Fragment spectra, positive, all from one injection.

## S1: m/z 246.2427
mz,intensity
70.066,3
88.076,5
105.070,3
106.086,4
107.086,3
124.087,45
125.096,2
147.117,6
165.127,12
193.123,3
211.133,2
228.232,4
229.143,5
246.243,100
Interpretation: Ion C14H32NO2+, likely [M+NH4]+ of C14H28O2; structure open. RT 3.8 min.

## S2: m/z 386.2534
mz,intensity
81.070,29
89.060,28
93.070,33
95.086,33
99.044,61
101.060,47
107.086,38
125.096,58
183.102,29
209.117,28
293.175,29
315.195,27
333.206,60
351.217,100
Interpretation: Tentative composition C20H36NO6+. Confidence 0.85. RT 3.8 min.
Annotated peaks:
- 351.217 = C20H31O5+ loss of H2O + NH3
- 333.206 = C20H29O4+ loss of 2 H2O + NH3
- 315.195 = C20H27O3+ loss of H9NO3
- 293.175 = C17H25O4+ loss of C3H11NO2
- 209.117 = C12H17O3+ loss of C8H19NO3
- 183.102 = C10H15O3+
- 125.096 = C8H13O+
- 107.086 = C8H11+
- 101.060 = C5H9O2+
- 99.044 = C5H7O2+
- 95.086 = C7H11+
- 93.070 = C7H9+
- 89.060 = C4H9O2+
- 81.070 = C6H9+

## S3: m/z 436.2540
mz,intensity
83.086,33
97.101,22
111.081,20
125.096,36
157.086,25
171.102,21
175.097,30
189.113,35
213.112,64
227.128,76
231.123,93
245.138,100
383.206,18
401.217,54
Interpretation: Tentative composition C20H38NO9+. RT 3.8 min.
Annotated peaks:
- 401.217 = C20H33O8+ loss of H2O + NH3
- 383.206 = C20H31O7+ loss of 2 H2O + NH3
- 245.138 = C12H21O5+ loss of C8H17NO4
- 231.123 = C11H19O5+
- 227.128 = C12H19O4+
- 213.112 = C11H17O4+
- 189.113 = C9H17O4+
- 175.097 = C8H15O4+
- 171.102 = C9H15O3+
- 157.086 = C8H13O3+
- 125.096 = C8H13O+
- 111.081 = C7H11O+
- 97.101 = C7H13+
- 83.086 = C6H11+

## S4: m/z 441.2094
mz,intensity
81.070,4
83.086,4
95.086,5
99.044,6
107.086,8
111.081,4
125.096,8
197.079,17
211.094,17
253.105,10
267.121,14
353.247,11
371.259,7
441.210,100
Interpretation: Tentative composition C20H34NaO9+. RT 3.8 min.
Annotated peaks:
- 441.210 = C20H34NaO9+ precursor
- 267.121 = C12H20NaO5+ loss of C8H14O4
- 253.105 = C11H18NaO5+ loss of C9H16O4
- 211.094 = C9H16NaO4+
- 197.079 = C8H14NaO4+
- 125.096 = C8H13O+
- 111.081 = C7H11O+
- 107.086 = C8H11+
- 99.044 = C5H7O2+
- 95.086 = C7H11+
- 83.086 = C6H11+
- 81.070 = C6H9+

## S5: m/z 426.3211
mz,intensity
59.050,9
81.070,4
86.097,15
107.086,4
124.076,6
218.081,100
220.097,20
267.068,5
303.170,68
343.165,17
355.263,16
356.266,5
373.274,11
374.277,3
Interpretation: Tentative composition C24H44NO5+. RT 3.8 min.

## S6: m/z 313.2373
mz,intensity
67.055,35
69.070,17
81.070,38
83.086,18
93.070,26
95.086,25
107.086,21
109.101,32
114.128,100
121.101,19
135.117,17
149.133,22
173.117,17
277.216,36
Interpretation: Ion C18H33O4+, likely [M+H]+ of C18H32O4; structure open. Confidence 0.75. RT 3.8 min.
Annotated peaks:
- 277.216 = C18H29O2+ loss of 2 H2O
- 173.117 = C9H17O3+ loss of C9H16O
- 149.133 = C11H17+ loss of C7H16O4
- 135.117 = C10H15+ loss of C8H18O4
- 121.101 = C9H13+ loss of C9H20O4
- 109.101 = C8H13+
- 107.086 = C8H11+
- 95.086 = C7H11+
- 93.070 = C7H9+
- 83.086 = C6H11+
- 81.070 = C6H9+
- 69.070 = C5H9+
- 67.055 = C5H7+

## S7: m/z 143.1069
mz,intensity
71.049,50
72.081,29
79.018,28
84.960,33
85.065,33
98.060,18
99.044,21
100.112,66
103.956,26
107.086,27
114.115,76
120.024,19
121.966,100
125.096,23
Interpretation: Tentative composition C8H15O2+. Much of the strong signal is not assigned to this ion. RT 3.9 min.

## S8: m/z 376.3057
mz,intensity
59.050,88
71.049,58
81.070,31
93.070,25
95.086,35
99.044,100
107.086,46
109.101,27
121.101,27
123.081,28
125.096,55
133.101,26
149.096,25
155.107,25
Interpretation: Ion C20H42NO5+, likely [M+NH4]+ of C20H38O5; structure open. Confidence 0.81. RT 3.9 min.
Annotated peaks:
- 155.107 = C9H15O2+
- 149.096 = C10H13O+
- 133.101 = C10H13+
- 125.096 = C8H13O+
- 123.081 = C8H11O+
- 121.101 = C9H13+
- 109.101 = C8H13+
- 107.086 = C8H11+
- 99.044 = C5H7O2+
- 95.086 = C7H11+
- 93.070 = C7H9+
- 81.070 = C6H9+
- 71.049 = C4H7O+
- 59.050 = C3H7O+

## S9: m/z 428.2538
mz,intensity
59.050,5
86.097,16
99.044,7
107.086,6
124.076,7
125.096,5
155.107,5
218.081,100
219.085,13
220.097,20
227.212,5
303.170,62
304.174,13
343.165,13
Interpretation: Tentative composition C24H34N3O4+. Confidence 0.55. RT 3.9 min.
Chance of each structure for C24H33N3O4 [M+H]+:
- 0.32 COc1cc2cc(CN(C(=O)NC3CCCCC3)C3CCCC3)c(=O)[nH]c2cc1OC
- 0.68 other
Annotated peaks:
- 343.165 = C19H23N2O4+ loss of C5H11N
- 303.170 = C17H23N2O3+ loss of C7H11NO
- 227.212 = C13H27N2O+
- 220.097 = C12H14NO3+
- 218.081 = C12H12NO3+
- 155.107 = C9H15O2+
- 125.096 = C8H13O+
- 124.076 = C7H10NO+
- 107.086 = C8H11+
- 99.044 = C5H7O2+
- 86.097 = C5H12N+
- 59.050 = C3H7O+

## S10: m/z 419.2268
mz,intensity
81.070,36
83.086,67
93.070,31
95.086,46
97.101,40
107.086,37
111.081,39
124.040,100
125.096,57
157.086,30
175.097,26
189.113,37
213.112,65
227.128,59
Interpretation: Low-mass fragments fit 157.086 C8H13O3+, 125.096 C8H13O+, 124.040 C6H6NO2+, 111.081 C7H11O+, 107.086 C8H11+, 97.101 C7H13+, 95.086 C7H11+, 93.070 C7H9+, 83.086 C6H11+, 81.070 C6H9+. RT 3.9 min.

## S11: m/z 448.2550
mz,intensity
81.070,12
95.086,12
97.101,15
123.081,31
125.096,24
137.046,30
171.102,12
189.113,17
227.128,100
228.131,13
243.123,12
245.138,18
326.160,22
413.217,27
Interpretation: Tentative composition C21H38NO9+. RT 3.9 min.
Annotated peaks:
- 413.217 = C21H33O8+ loss of H2O + NH3
- 245.138 = C12H21O5+
- 243.123 = C12H19O5+
- 227.128 = C12H19O4+
- 189.113 = C9H17O4+
- 171.102 = C9H15O3+
- 125.096 = C8H13O+
- 123.081 = C8H11O+
- 97.101 = C7H13+
- 95.086 = C7H11+
- 81.070 = C6H9+

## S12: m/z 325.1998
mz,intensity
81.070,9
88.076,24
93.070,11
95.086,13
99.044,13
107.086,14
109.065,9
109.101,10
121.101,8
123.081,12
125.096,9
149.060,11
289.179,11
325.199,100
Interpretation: Mass differences fit 2 H2O to 289.179. Low-mass fragments fit 125.096 C8H13O+, 123.081 C8H11O+, 121.101 C9H13+, 109.101 C8H13+, 109.065 C7H9O+, 107.086 C8H11+, 99.044 C5H7O2+, 95.086 C7H11+, 93.070 C7H9+, 88.076 C4H10NO+, 81.070 C6H9+. RT 3.9 min.

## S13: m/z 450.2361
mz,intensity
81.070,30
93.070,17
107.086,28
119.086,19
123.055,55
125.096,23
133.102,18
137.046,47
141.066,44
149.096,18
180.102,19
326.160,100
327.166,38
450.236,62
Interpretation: Low-mass fragments fit 149.096 C10H13O+, 141.066 C6H9N2O2+, 137.046 C5H5N4O+, 133.102 C10H13+, 125.096 C8H13O+, 123.055 C6H7N2O+, 119.086 C9H11+, 107.086 C8H11+, 93.070 C7H9+, 81.070 C6H9+. RT 3.9 min.

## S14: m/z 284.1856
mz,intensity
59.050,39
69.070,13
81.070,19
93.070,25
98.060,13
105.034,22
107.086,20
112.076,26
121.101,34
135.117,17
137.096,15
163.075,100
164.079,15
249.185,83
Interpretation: Composition C15H26NO4+; not identified further. Confidence 0.94. RT 3.9 min.
Annotated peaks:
- 137.096 = C9H13O+ loss of C6H13NO3
- 135.117 = C10H15+ loss of C5H11NO4
- 121.101 = C9H13+ loss of C6H13NO4
- 107.086 = C8H11+ loss of C7H15NO4
- 105.034 = C7H5O+ loss of C8H21NO3
- 93.070 = C7H9+ loss of C8H17NO4
- 81.070 = C6H9+
- 69.070 = C5H9+
- 59.050 = C3H7O+

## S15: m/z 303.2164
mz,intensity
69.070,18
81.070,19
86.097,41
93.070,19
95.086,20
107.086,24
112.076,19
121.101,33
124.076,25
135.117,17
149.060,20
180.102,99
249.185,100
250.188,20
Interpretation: Mass differences fit 3 H2O to 249.185. Low-mass fragments fit 135.117 C10H15+, 124.076 C7H10NO+, 112.076 C6H10NO+, 95.086 C7H11+, 93.070 C7H9+, 86.097 C5H12N+, 81.070 C6H9+, 69.070 C5H9+. Often a marker: 86.097 (leucine or isoleucine immonium); isomers are possible. RT 3.9 min.

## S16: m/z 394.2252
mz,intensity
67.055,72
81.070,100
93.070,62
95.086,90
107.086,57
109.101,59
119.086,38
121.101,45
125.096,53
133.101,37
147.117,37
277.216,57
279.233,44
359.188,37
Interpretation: Ion C18H36NO6S+, likely [M+NH4]+ of C18H32O6S; structure open. Confidence 0.88. RT 4.0 min.
Annotated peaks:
- 359.188 = C18H31O5S+ loss of H2O + NH3
- 147.117 = C11H15+
- 133.101 = C10H13+
- 125.096 = C8H13O+
- 121.101 = C9H13+
- 119.086 = C9H11+
- 109.101 = C8H13+
- 107.086 = C8H11+
- 95.086 = C7H11+
- 93.070 = C7H9+
- 81.070 = C6H9+
- 67.055 = C5H7+

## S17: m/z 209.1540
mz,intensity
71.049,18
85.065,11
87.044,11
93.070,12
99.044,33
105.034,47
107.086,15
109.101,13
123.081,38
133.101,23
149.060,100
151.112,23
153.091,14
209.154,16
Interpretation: Ion C13H21O2+, likely [M+H]+ of C13H20O2; structure open. Confidence 0.84. RT 4.0 min.
Chance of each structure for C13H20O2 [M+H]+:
- 0.12 CC(=O)C=CC12OC1(C)CCCC2(C)C
- 0.06 CC1=CC(=O)CC(C)(C)C1C=CC(C)O
- 0.82 other
Annotated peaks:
- 209.154 = C13H21O2+ precursor
- 153.091 = C9H13O2+ loss of C4H8
- 151.112 = C10H15O+ loss of C3H6O
- 133.101 = C10H13+ loss of C3H8O2
- 123.081 = C8H11O+ loss of C5H10O
- 109.101 = C8H13+ loss of C5H8O2
- 107.086 = C8H11+ loss of C5H10O2
- 105.034 = C7H5O+ loss of C6H16O
- 99.044 = C5H7O2+ loss of C8H14
- 93.070 = C7H9+ loss of C6H12O2
- 87.044 = C4H7O2+ loss of C9H14
- 85.065 = C5H9O+ loss of C8H12O
- 71.049 = C4H7O+ loss of C9H14O

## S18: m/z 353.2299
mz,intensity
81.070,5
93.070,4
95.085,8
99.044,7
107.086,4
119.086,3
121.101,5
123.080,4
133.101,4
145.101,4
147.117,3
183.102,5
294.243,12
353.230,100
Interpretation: Ion C18H34NaO5+, likely [M+Na]+ of C18H34O5; structure open. A better scan would help confirm this. Confidence 0.73. RT 4.0 min.
Annotated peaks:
- 353.230 = C18H34NaO5+ precursor
- 183.102 = C10H15O3+ loss of C8H19NaO2
- 147.117 = C11H15+
- 145.101 = C11H13+
- 133.101 = C10H13+
- 123.080 = C8H11O+
- 121.101 = C9H13+
- 119.086 = C9H11+
- 107.086 = C8H11+
- 99.044 = C5H7O2+
- 95.085 = C7H11+
- 93.070 = C7H9+
- 81.070 = C6H9+

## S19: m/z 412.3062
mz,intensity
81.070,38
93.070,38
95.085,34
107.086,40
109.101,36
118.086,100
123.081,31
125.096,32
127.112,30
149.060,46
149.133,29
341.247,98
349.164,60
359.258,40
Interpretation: Composition C23H42NO5+; not identified further. A better scan would help confirm this. Confidence 0.92. RT 4.0 min.
Annotated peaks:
- 359.258 = C23H35O3+ loss of 2 H2O + NH3
- 341.247 = C23H33O2+ loss of H9NO3
- 149.133 = C11H17+
- 149.060 = C9H9O2+
- 127.112 = C8H15O+
- 125.096 = C8H13O+
- 123.081 = C8H11O+
- 118.086 = C5H12NO2+
- 109.101 = C8H13+
- 107.086 = C8H11+
- 95.085 = C7H11+
- 93.070 = C7H9+
- 81.070 = C6H9+

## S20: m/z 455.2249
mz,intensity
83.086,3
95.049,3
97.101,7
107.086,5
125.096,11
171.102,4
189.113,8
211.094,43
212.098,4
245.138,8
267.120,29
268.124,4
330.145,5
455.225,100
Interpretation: Tentative composition C21H36NaO9+. RT 4.0 min.
Annotated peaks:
- 455.225 = C21H36NaO9+ precursor
- 267.120 = C12H20NaO5+ loss of C9H16O4
- 245.138 = C12H21O5+
- 211.094 = C9H16NaO4+
- 189.113 = C9H17O4+
- 171.102 = C9H15O3+
- 125.096 = C8H13O+
- 107.086 = C8H11+
- 97.101 = C7H13+
- 95.049 = C6H7O+
- 83.086 = C6H11+

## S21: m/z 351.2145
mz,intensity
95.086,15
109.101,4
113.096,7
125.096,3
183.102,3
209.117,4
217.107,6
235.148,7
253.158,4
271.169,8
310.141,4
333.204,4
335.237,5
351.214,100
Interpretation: Tentatively the lipid FA 18:2;O3 (C18H32O5, [M+Na]+). Another ion of the same compound would help confirm this. Confidence 0.58. RT 4.0 min.
Annotated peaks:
- 351.214 = C18H32NaO5+ precursor
- 333.204 = C18H30NaO4+ loss of H2O
- 217.107 = C10H17O5+ loss of C8H15Na
- 209.117 = C12H17O3+ loss of C6H15NaO2
- 183.102 = C10H15O3+ loss of C8H17NaO2
- 125.096 = C8H13O+
- 113.096 = C7H13O+
- 109.101 = C8H13+
- 95.086 = C7H11+

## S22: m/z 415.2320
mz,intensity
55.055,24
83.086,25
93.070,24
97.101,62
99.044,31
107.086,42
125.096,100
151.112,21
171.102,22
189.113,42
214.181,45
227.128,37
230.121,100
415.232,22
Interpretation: Tentative composition C21H35O8+. A better scan would help confirm this. Confidence 0.90. RT 4.0 min.
Annotated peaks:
- 415.232 = C21H35O8+ precursor
- 227.128 = C12H19O4+ loss of C9H16O4
- 189.113 = C9H17O4+
- 171.102 = C9H15O3+
- 151.112 = C10H15O+
- 125.096 = C8H13O+
- 107.086 = C8H11+
- 99.044 = C5H7O2+
- 97.101 = C7H13+
- 93.070 = C7H9+
- 83.086 = C6H11+
- 55.055 = C4H7+

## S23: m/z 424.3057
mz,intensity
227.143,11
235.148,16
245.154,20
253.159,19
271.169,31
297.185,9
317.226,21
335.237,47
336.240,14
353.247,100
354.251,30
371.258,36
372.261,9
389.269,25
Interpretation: Tentatively 7-Ketodeoxycholic acid, CC(CCC(=O)O)C1CCC2C3C(=O)CC4CC(O)CCC4(C)C3CC(O)C12C (C24H38O5, [M+NH4]+). Class: Steroids and steroid derivatives. Confidence 0.67. RT 4.0 min.
Chance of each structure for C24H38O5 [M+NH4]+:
- 0.67 7-Ketodeoxycholic acid, CC(CCC(=O)O)C1CCC2C3C(=O)CC4CC(O)CCC4(C)C3CC(O)C12C
- 0.33 other
Annotated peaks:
- 389.269 = C24H37O4+ loss of H2O + NH3
- 371.258 = C24H35O3+ loss of 2 H2O + NH3
- 353.247 = C24H33O2+ loss of H9NO3
- 335.237 = C24H31O+ loss of H11NO4
- 227.143 = C16H19O+ loss of C8H23NO4

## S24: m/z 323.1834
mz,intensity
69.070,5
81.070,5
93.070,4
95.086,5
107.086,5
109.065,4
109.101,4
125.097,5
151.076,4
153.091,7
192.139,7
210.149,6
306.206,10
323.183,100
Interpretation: Ion C16H28NaO5+, likely [M+Na]+ of C16H28O5; structure open. Another ion of the same compound would help confirm this. Confidence 0.81. RT 4.0 min.
Annotated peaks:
- 323.183 = C16H28NaO5+ precursor
- 153.091 = C9H13O2+ loss of C7H15NaO3
- 151.076 = C9H11O2+ loss of C7H17NaO3
- 125.097 = C8H13O+ loss of C8H15NaO4
- 109.101 = C8H13+
- 109.065 = C7H9O+
- 107.086 = C8H11+
- 95.086 = C7H11+
- 93.070 = C7H9+
- 81.070 = C6H9+
- 69.070 = C5H9+

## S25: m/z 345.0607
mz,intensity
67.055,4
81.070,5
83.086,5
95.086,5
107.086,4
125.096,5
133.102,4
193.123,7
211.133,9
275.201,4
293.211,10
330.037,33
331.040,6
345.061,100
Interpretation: Composition C17H13O8+; not identified further. A better scan would help confirm this. RT 4.1 min.

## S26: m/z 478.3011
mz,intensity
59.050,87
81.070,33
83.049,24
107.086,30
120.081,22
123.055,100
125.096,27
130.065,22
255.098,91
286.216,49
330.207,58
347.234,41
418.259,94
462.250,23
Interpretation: Tentative composition C23H44NO9+. A better scan would help confirm this. Confidence 0.85. RT 4.1 min.
Annotated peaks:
- 330.207 = C20H28NO3+ loss of C3H16O6
- 125.096 = C8H13O+
- 107.086 = C8H11+
- 83.049 = C5H7O+
- 81.070 = C6H9+
- 59.050 = C3H7O+

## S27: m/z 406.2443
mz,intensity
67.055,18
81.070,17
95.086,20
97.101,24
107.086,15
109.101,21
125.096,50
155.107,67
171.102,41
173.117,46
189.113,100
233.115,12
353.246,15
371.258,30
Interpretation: Ion C19H36NO8+, likely [M+NH4]+ of C19H32O8; structure open. Confidence 0.70. RT 4.1 min.
Chance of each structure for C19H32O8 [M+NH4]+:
- 0.39 9-(8-carboxyoctanoyloxymethoxy)-9-oxononanoic acid, O=C(O)CCCCCCCC(=O)OCOC(=O)CCCCCCCC(=O)O
- 0.61 other
Annotated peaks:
- 189.113 = C9H17O4+
- 173.117 = C9H17O3+
- 171.102 = C9H15O3+
- 155.107 = C9H15O2+
- 125.096 = C8H13O+
- 109.101 = C8H13+
- 107.086 = C8H11+
- 97.101 = C7H13+
- 95.086 = C7H11+
- 81.070 = C6H9+
- 67.055 = C5H7+

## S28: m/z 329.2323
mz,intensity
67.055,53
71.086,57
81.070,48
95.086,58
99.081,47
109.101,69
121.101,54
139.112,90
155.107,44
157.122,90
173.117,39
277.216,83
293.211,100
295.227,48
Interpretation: Ion C18H33O5+, likely [M+H]+ of C18H32O5; structure open. Confidence 0.82. RT 4.1 min.
Annotated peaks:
- 293.211 = C18H29O3+ loss of 2 H2O
- 173.117 = C9H17O3+ loss of C9H16O2
- 157.122 = C9H17O2+ loss of C9H16O3
- 155.107 = C9H15O2+ loss of C9H18O3
- 139.112 = C9H15O+ loss of C9H18O4
- 121.101 = C9H13+
- 109.101 = C8H13+
- 99.081 = C6H11O+
- 95.086 = C7H11+
- 81.070 = C6H9+
- 71.086 = C5H11+
- 67.055 = C5H7+

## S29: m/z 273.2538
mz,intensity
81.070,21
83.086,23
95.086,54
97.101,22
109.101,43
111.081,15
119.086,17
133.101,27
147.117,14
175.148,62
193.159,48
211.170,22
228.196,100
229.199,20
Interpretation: Tentative composition C15H33N2O2+. This spectrum alone may not be enough to confirm it. Confidence 0.73. RT 4.1 min.
Annotated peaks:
- 228.196 = C13H26NO2+ loss of C2H7N
- 147.117 = C11H15+ loss of C4H18N2O2
- 133.101 = C10H13+ loss of C5H20N2O2
- 119.086 = C9H11+ loss of C6H22N2O2
- 111.081 = C7H11O+ loss of C8H22N2O
- 109.101 = C8H13+ loss of C7H20N2O2
- 97.101 = C7H13+ loss of C8H20N2O2
- 95.086 = C7H11+ loss of C8H22N2O2
- 83.086 = C6H11+ loss of C9H22N2O2
- 81.070 = C6H9+ loss of C9H24N2O2

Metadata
Organism: Homo sapiens
MS platform: Q Exactive
Study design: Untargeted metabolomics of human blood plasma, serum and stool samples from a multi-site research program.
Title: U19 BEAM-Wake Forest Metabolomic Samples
